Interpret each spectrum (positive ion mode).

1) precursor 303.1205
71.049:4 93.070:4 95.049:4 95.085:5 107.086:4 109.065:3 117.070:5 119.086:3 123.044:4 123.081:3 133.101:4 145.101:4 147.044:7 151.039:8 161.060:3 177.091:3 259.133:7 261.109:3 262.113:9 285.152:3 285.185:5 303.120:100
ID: C15H20NaO5+; most likely C15H20O5 as [M+Na]+. No structure assigned. This scan alone may not settle the call. RT 218 s.
Structure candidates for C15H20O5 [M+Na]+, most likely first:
  0.18 Phaseic acid, CC(C=CC1(O)C2(C)COC1(C)CC(=O)C2)=CC(=O)O
  0.05 CC1=C2CC3OC3(C)CCC3OC3(C)CC2(O)OC1=O
  0.03 CCOC(=O)CC1CC2(O)CC(=O)OC23CC=CCC13
  0.74 something else
Fragment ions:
  71.049 C4H7O+
  93.070 C7H9+
  95.049 C6H7O+
  95.085 C7H11+
  107.086 C8H11+
  109.065 C7H9O+
  117.070 C9H9+
  119.086 C9H11+
  123.044 C7H7O2+
  123.081 C8H11O+
  133.101 C10H13+
  145.101 C11H13+
  147.044 C9H7O2+
  151.039 C8H7O3+
  161.060 C10H9O2+
  177.091 C11H13O2+
  261.109 C13H18NaO4+ loss of C2H2O
  303.120 C15H20NaO5+ precursor

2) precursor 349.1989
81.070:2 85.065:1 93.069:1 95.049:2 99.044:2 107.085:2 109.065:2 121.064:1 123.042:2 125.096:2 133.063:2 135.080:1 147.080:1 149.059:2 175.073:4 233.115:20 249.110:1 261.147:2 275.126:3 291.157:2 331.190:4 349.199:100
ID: C18H30NaO5+; most likely C18H30O5 as [M+Na]+. No structure assigned. This ion alone may not settle the call. RT 219 s.
Fragment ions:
  81.070 C6H9+
  85.065 C5H9O+
  93.069 C7H9+
  95.049 C6H7O+
  99.044 C5H7O2+
  107.085 C8H11+
  109.065 C7H9O+
  121.064 C8H9O+
  123.042 C5H8NaO2+
  125.096 C8H13O+
  133.063 C7H10NaO+
  135.080 C9H11O+
  147.080 C10H11O+
  149.059 C9H9O2+
  175.073 C9H12NaO2+
  233.115 C12H18NaO3+
  249.110 C12H18NaO4+
  261.147 C14H22NaO3+ loss of C4H8O2
  275.126 C14H20NaO4+ loss of C4H10O
  291.157 C15H24NaO4+ loss of C3H6O
  349.199 C18H30NaO5+ precursor

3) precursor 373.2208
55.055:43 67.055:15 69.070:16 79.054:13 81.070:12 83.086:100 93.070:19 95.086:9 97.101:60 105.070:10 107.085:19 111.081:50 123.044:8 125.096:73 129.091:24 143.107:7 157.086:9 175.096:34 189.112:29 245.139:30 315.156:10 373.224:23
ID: Best ion formula, uncertain: C19H33O7+. RT 219 s.
Fragment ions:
  55.055 C4H7+
  67.055 C5H7+
  69.070 C5H9+
  79.054 C6H7+
  81.070 C6H9+
  83.086 C6H11+
  93.070 C7H9+
  95.086 C7H11+
  97.101 C7H13+
  105.070 C8H9+
  107.085 C8H11+
  111.081 C7H11O+
  123.044 C7H7O2+
  125.096 C8H13O+
  129.091 C7H13O2+
  143.107 C8H15O2+
  157.086 C8H13O3+
  175.096 C8H15O4+
  189.112 C9H17O4+
  245.139 C12H21O5+
  373.224 C19H33O7+ precursor

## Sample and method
Sample origin: Homo sapiens
Acquired on: Q Exactive
Extract: ethanol-water (1:1)
Method: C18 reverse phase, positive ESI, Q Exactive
Clinical group: Staphylococcus aureus device infection
Material: skin swab
Treatment: bacteriophage therapy with antibiotics
Time: day 4
Project: Bacteriophage
